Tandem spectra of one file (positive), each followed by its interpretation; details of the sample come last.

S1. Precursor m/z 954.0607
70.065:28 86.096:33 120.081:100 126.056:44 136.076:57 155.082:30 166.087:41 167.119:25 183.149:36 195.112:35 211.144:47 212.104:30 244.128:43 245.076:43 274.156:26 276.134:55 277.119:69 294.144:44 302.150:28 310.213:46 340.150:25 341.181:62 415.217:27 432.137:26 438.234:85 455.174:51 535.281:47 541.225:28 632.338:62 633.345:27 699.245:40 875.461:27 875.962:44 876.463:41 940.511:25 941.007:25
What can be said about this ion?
Low-mass fragments fit 136.076 C8H10NO+, 126.056 C6H8NO2+, 120.081 C8H10N+, 86.096 C5H12N+, 70.065 C4H8N+. Observed at 4.4 min.

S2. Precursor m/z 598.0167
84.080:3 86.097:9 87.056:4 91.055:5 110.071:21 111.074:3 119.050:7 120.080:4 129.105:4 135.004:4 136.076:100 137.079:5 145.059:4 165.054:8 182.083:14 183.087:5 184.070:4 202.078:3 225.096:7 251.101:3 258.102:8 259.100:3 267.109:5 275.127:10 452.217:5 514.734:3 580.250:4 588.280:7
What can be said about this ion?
Low-mass fragments fit 136.076 C8H10NO+, 110.071 C5H8N3+, 86.097 C5H12N+. Observed at 4.2 min.

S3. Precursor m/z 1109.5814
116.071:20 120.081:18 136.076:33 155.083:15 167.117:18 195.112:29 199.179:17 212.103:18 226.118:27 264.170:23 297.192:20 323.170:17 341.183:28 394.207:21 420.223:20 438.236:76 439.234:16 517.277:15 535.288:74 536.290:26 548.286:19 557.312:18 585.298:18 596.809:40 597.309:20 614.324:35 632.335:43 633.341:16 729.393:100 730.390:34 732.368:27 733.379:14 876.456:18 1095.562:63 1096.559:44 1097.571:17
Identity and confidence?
Low-mass fragments fit 120.081 C8H10N+, 116.071 C5H10NO2+. Observed at 4.5 min.

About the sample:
Organism or sample type: Homo sapiens
MS platform: maXis
Material: saliva
Extract: methanol
Time: time point 7
Data set: SEED - Saliva Metabolomics
